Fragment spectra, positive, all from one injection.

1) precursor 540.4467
{"x": [525.320,328.201,327.203,311.169,300.239,286.927,284.175,283.176,277.126,257.114,222.139,216.978,215.868,195.127,177.113,134.091,133.086,131.069], "RelativeIntensity": [95,139,758,72,86,72,101,277,71,82,91,82,76,116,553,158,1000,72], "annotation": ["","","","","","","","C12H27O7+","","","","","","","","","","C6H11O3+"]}
Identity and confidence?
Ion C28H62NO8+, likely [M+NH4]+ of C28H58O8; structure open. Likely class: Organooxygen compounds. Confidence 0.76. Eluted at 543 s.
Possible structures for C28H58O8 [M+NH4]+ (probability): 0.44 CCCCCCCCCCCCCCOCCOCCOCCOCCOCCOCCOCCO; 0.56 something else

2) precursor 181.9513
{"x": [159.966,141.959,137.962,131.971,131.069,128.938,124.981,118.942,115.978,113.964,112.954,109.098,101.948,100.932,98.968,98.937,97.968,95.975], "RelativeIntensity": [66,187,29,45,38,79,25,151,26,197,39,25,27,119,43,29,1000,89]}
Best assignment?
Likely inorganic or metal-containing ion. Confidence 0.80. Eluted at 1003 s.

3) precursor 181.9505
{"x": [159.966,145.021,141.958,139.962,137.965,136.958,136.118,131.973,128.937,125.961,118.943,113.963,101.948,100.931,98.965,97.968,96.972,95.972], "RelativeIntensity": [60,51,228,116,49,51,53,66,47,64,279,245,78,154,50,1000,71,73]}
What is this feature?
Likely inorganic or metal-containing ion. Confidence 0.80. Eluted at 1012 s.

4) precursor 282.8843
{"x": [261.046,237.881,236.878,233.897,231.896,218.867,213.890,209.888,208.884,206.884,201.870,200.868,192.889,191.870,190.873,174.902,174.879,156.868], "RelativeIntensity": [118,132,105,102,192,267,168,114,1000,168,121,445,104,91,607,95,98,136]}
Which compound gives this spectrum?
Likely inorganic or metal-containing ion. Confidence 0.80. Eluted at 989 s.

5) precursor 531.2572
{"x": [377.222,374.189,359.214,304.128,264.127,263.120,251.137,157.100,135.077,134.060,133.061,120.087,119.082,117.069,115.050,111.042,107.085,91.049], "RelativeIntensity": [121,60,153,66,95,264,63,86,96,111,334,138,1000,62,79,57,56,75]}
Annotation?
By mass alone: 157.100 C12H13+, 117.069 C9H9+, 115.050 C4H7N2O2+, 107.085 C8H11+. Eluted at 591 s.

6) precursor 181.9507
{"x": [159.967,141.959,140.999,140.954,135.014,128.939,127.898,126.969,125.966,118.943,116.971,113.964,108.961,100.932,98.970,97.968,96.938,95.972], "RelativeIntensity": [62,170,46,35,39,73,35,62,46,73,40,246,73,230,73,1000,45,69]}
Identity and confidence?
Likely inorganic or metal-containing ion. Confidence 0.80. Eluted at 1009 s.

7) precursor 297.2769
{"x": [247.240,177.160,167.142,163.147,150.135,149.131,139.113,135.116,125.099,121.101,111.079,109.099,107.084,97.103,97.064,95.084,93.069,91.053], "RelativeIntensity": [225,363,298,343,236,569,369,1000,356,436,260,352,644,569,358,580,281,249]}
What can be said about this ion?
Likely the lipid FA 18:1 methyl ester (C19H36O2, [M+H]+). Much of the strong signal is not assigned to this ion. Eluted at 579 s.

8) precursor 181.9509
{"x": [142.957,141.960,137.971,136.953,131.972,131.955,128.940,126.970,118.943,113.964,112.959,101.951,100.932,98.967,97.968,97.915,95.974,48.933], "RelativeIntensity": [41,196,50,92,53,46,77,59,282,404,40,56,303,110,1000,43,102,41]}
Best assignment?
Likely inorganic or metal-containing ion. Confidence 0.80. Eluted at 1006 s.

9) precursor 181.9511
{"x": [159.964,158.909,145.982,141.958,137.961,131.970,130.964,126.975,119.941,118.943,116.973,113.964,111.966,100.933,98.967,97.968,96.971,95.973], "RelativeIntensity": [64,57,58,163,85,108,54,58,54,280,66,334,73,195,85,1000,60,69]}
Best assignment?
Likely inorganic or metal-containing ion. Confidence 0.80. Eluted at 1014 s.

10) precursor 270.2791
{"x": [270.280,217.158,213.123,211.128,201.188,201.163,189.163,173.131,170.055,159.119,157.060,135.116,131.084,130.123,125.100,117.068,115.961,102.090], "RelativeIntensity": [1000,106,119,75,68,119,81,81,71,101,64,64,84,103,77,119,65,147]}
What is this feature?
Ion formula probably C17H36NO+. Eluted at 567 s.

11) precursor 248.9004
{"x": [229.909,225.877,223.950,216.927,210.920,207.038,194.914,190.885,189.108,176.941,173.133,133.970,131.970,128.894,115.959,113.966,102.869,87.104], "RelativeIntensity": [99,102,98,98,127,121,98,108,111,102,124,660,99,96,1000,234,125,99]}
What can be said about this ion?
Likely inorganic or metal-containing ion. A better scan would help confirm this. Confidence 0.78. Eluted at 1007 s.

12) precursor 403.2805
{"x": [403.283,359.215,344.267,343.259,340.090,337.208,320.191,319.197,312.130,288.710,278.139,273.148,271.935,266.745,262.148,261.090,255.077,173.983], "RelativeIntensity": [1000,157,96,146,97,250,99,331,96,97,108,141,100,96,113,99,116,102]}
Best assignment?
Precursor loses C2H4O2 to 343.259. Eluted at 575 s.

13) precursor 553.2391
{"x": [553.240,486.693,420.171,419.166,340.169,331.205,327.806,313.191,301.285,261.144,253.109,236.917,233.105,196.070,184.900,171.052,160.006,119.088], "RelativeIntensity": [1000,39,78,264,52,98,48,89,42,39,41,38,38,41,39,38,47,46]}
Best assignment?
Ion formula probably C29H38NaO9+. Eluted at 624 s.

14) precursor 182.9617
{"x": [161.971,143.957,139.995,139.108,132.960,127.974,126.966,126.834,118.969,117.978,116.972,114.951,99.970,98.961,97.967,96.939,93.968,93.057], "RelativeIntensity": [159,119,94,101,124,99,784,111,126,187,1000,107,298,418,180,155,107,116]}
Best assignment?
Likely inorganic or metal-containing ion. Confidence 0.80. Eluted at 978 s.

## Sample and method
Organism or sample type: Homo sapiens
Instrument: maXis
Preparation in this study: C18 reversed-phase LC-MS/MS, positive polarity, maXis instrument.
Clinical group: inflammatory bowel disease
Material: stool
Method: C18 LC-MS/MS, positive mode, maXis
Data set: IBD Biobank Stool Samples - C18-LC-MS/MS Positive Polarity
